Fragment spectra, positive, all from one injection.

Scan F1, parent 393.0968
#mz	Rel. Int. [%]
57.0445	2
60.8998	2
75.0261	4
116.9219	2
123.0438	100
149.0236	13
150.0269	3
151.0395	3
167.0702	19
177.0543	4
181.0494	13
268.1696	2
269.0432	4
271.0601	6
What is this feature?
Likely COc1ccccc1Oc1c(C)oc2cc(OC(=O)c3ccco3)ccc2c1=O (C22H16O7, [M+H]+). Elutes at 599 s.
Peaks: m/z 123.0438 C7H7O2+; m/z 149.0236 C8H5O3+; m/z 181.0494 C9H9O4+; m/z 269.0432 C15H9O5+ (loss of C7H8O2); m/z 271.0601 C15H11O5+ (loss of C7H6O2)

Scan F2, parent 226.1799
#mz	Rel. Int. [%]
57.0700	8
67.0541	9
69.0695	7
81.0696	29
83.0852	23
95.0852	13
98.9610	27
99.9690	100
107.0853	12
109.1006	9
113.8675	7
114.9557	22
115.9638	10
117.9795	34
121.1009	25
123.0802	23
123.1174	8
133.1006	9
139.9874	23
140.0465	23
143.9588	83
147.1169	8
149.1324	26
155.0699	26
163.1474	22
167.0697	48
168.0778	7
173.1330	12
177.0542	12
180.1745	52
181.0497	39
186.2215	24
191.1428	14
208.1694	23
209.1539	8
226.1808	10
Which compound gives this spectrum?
Composition C13H24NO2+; not identified further. Some main peaks are unassigned, so the spectrum may be mixed. Elutes at 600 s.

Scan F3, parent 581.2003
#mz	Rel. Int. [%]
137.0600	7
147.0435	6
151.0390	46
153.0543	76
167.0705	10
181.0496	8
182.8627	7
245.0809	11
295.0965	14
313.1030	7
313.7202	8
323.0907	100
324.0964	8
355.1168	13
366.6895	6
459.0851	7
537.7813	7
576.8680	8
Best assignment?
Tentative composition C31H33O11+. This scan alone may not settle the call. Elutes at 598 s.
Peaks: m/z 137.0600 C8H9O2+; m/z 147.0435 C9H7O2+; m/z 151.0390 C8H7O3+; m/z 153.0543 C8H9O3+; m/z 167.0705 C9H11O3+; m/z 181.0496 C9H9O4+; m/z 245.0809 C14H13O4+; m/z 295.0965 C18H15O4+; m/z 323.0907 C19H15O5+; m/z 355.1168 C20H19O6+

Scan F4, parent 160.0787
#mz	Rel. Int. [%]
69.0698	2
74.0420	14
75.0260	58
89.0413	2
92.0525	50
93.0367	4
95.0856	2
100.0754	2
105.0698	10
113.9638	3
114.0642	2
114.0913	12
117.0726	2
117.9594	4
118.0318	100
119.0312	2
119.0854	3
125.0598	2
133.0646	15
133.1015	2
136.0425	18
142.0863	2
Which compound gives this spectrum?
Tentative composition C7H14NOS+. Elutes at 603 s.
Peaks: m/z 75.0260 C3H7S+ (loss of C4H7NO); m/z 92.0525 C3H10NS+ (loss of C4H4O); m/z 114.0913 C6H12NO+ (loss of CH2S); m/z 118.0318 C4H8NOS+ (loss of C3H6)

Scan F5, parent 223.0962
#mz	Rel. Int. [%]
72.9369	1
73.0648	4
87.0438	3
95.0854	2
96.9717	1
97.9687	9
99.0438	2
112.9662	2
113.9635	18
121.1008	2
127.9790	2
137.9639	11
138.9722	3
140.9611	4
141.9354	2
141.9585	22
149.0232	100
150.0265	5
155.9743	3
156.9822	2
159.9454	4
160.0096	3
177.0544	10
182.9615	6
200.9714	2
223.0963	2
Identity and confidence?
[M+H]+ of C12H14O4; best candidate, uncertain: Diethyl phthalate, CCOC(=O)c1ccccc1C(=O)OCC. Elutes at 601 s.
Candidates for C12H14O4 [M+H]+, with the chance of each: 63% Diethyl phthalate, CCOC(=O)c1ccccc1C(=O)OCC; 37% not listed
Peaks: m/z 149.0232 C8H5O3+ (loss of C4H10O); m/z 177.0544 C10H9O3+ (loss of C2H6O); m/z 223.0963 precursor

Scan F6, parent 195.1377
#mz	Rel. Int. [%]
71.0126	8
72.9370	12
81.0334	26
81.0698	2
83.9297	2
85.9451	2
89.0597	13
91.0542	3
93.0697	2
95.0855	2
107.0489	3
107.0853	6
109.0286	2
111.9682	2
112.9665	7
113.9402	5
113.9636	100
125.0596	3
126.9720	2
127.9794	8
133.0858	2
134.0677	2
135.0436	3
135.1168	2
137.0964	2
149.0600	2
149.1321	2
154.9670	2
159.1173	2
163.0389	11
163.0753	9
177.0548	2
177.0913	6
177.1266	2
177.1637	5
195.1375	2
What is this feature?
Likely formula C12H18O2 ([M+H]+, ion C12H19O2+). Some main peaks are unassigned, so the spectrum may be mixed. Elutes at 597 s.

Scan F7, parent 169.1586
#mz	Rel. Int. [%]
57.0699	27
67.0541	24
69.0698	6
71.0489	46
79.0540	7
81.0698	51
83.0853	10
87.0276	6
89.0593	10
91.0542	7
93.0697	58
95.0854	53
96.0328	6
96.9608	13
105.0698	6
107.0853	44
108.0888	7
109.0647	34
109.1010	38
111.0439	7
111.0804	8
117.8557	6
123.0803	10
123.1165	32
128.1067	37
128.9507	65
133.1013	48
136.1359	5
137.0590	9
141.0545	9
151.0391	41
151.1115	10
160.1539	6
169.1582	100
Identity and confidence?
Likely formula C11H20O ([M+H]+, ion C11H21O+). Elutes at 599 s.

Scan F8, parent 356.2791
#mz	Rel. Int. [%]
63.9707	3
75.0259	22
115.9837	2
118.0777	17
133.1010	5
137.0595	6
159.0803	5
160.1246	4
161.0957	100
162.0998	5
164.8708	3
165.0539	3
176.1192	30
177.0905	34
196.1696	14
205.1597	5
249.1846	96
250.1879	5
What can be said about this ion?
[M+NH4]+ of C20H34O4; best candidate, uncertain: 1,4-bis(2-tert-butylperoxypropan-2-yl)benzene, CC(C)(C)OOC(C)(C)c1ccc(C(C)(C)OOC(C)(C)C)cc1. Elutes at 603 s.
Candidates for C20H34O4 [M+NH4]+, with the chance of each: 56% 1,4-bis(2-tert-butylperoxypropan-2-yl)benzene, CC(C)(C)OOC(C)(C)c1ccc(C(C)(C)OOC(C)(C)C)cc1; 44% not listed
Peaks: m/z 118.0777 C9H10+•; m/z 133.1010 C10H13+; m/z 137.0595 C8H9O2+; m/z 159.0803 C11H11O+ (loss of C9H27NO3); m/z 161.0957 C11H13O+ (loss of C9H25NO3); m/z 176.1192 C12H16O+•; m/z 177.0905 C11H13O2+ (loss of C9H25NO2); m/z 196.1696 C12H22NO+ (loss of C8H16O3)

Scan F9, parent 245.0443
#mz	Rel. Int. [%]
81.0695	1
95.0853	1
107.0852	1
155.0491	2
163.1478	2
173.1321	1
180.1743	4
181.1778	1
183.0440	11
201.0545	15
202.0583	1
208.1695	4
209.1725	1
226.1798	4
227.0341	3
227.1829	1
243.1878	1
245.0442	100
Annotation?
[M+H]+ of C13H8O5; probably Urolithin C, O=c1oc2cc(O)ccc2c2cc(O)c(O)cc12 or a near isomer. Elutes at 602 s.
Candidates for C13H8O5 [M+H]+, with the chance of each: 33% Urolithin C, O=c1oc2cc(O)ccc2c2cc(O)c(O)cc12; 67% not listed
Peaks: m/z 155.0491 C11H7O+ (loss of C2H2O4); m/z 183.0440 C12H7O2+ (loss of CH2O3); m/z 201.0545 C12H9O3+ (loss of CO2); m/z 227.0341 C13H7O4+ (loss of H2O); m/z 245.0442 precursor

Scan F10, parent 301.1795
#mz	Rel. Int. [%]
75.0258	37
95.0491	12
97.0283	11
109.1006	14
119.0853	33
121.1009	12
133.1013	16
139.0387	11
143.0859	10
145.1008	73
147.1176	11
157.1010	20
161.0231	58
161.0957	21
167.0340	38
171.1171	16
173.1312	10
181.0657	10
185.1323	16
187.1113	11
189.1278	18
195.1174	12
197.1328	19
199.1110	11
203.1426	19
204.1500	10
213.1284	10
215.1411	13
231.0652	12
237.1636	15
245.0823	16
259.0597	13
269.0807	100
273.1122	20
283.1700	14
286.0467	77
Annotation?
Composition C19H25O3+; not identified further. Elutes at 601 s.
Candidates for C19H24O3 [M+H]+, with the chance of each: 24% adrenosterone, CC12CC(=O)C3C(CCC4=CC(=O)CCC43C)C1CCC2=O; 9% CC12CC(=O)C3C(CCC4CC(=O)C=CC43C)C1CCC2=O; 67% not listed
Peaks: m/z 95.0491 C6H7O+; m/z 97.0283 C5H5O2+; m/z 109.1006 C8H13+ (loss of C11H12O3); m/z 119.0853 C9H11+ (loss of C10H14O3); m/z 121.1009 C9H13+ (loss of C10H12O3); m/z 133.1013 C10H13+ (loss of C9H12O3); m/z 139.0387 C7H7O3+ (loss of C12H18); m/z 143.0859 C11H11+ (loss of C8H14O3); m/z 145.1008 C11H13+ (loss of C8H12O3); m/z 147.1176 C11H15+ (loss of C8H10O3); m/z 157.1010 C12H13+ (loss of C7H12O3); m/z 161.0231 C9H5O3+ (loss of C10H20); m/z 161.0957 C11H13O+ (loss of C8H12O2); m/z 171.1171 C13H15+ (loss of C6H10O3); m/z 185.1323 C14H17+ (loss of C5H8O3); m/z 187.1113 C13H15O+ (loss of C6H10O2); m/z 189.1278 C13H17O+ (loss of C6H8O2); m/z 195.1174 C15H15+ (loss of C4H10O3); m/z 197.1328 C15H17+ (loss of C4H8O3); m/z 199.1110 C14H15O+ (loss of C5H10O2); m/z 203.1426 C14H19O+ (loss of C5H6O2); m/z 213.1284 C15H17O+ (loss of C4H8O2); m/z 237.1636 C18H21+ (loss of CH2O2 + H2O); m/z 283.1700 C19H23O2+ (loss of H2O)

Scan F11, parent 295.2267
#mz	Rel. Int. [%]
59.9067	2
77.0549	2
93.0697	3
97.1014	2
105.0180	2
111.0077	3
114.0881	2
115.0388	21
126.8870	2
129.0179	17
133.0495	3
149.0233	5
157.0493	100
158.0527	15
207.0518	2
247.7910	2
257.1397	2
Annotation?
Composition C18H31O3+; not identified further. This scan alone may not settle the call. Some main peaks are unassigned, so the spectrum may be mixed. Elutes at 598 s.

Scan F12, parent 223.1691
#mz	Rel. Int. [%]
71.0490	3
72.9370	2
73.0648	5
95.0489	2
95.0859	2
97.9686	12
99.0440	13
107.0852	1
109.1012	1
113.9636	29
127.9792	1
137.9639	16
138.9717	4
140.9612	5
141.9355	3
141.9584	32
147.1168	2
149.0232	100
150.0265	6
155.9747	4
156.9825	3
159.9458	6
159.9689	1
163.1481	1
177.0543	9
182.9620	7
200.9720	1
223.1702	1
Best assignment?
Tentative composition C14H23O2+. This scan alone may not settle the call. Some main peaks are unassigned, so the spectrum may be mixed. Elutes at 602 s.

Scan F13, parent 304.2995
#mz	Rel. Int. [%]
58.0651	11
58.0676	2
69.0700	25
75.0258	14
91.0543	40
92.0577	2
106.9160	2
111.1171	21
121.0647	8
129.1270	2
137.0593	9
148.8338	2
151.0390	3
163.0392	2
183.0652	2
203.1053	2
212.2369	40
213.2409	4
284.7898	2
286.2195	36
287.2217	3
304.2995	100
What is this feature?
[M]+ of C21H38N; probably Benzododecinium, CCCCCCCCCCCC[N+](C)(C)Cc1ccccc1 or a near isomer. Class: Benzene and substituted derivatives. Elutes at 596 s.
Candidates for C21H38N [M]+, with the chance of each: 89% Benzododecinium, CCCCCCCCCCCC[N+](C)(C)Cc1ccccc1; 11% not listed
Peaks: m/z 58.0651 C3H8N+; m/z 69.0700 C5H9+; m/z 91.0543 C7H7+; m/z 111.1171 C8H15+ (loss of C13H23N); m/z 212.2369 C14H30N+ (loss of C7H8); m/z 304.2995 precursor

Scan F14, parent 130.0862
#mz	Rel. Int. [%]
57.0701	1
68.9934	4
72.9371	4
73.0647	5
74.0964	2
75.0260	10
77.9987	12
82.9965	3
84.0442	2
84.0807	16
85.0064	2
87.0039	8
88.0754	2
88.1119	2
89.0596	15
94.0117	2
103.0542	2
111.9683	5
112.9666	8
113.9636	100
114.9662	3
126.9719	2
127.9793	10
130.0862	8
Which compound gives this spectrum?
Likely formula C6H11NO2 ([M+H]+, ion C6H12NO2+). Some main peaks are unassigned, so the spectrum may be mixed. Elutes at 597 s.

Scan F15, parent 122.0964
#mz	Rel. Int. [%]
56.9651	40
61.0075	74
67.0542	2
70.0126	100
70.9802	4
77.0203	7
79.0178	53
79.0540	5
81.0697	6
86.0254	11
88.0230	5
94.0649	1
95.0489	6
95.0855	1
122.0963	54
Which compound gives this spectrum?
Tentative composition C8H12N+. The call may need more than this one scan. Some main peaks are unassigned, so the spectrum may be mixed. Elutes at 603 s.

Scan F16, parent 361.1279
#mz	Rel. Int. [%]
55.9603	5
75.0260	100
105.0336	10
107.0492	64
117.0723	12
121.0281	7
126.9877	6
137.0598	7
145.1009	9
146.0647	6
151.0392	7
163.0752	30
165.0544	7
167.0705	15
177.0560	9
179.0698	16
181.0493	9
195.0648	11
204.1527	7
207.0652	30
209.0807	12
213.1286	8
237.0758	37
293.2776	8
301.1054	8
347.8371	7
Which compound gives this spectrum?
Tentative composition C19H21O7+. Elutes at 601 s.
Peaks: m/z 105.0336 C7H5O+; m/z 107.0492 C7H7O+; m/z 121.0281 C7H5O2+; m/z 126.9877 CH3O7+; m/z 137.0598 C8H9O2+; m/z 145.1009 C11H13+; m/z 151.0392 C8H7O3+; m/z 163.0752 C10H11O2+ (loss of C9H10O5); m/z 165.0544 C9H9O3+ (loss of C10H12O4); m/z 167.0705 C9H11O3+ (loss of C10H10O4); m/z 179.0698 C10H11O3+ (loss of C9H10O4); m/z 181.0493 C9H9O4+ (loss of C10H12O3); m/z 195.0648 C10H11O4+ (loss of C9H10O3); m/z 207.0652 C11H11O4+ (loss of C8H10O3); m/z 209.0807 C11H13O4+ (loss of C8H8O3); m/z 237.0758 C12H13O5+ (loss of C7H8O2); m/z 301.1054 C17H17O5+ (loss of C2H4O2)

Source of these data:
Organisms in the study include: Aspergillaceae sp., Meruliaceae sp.
Mass spectrometer: Q Exactive Plus
Material: unwetted wood shavings
Extract: 50/50 methanol/water
Dataset: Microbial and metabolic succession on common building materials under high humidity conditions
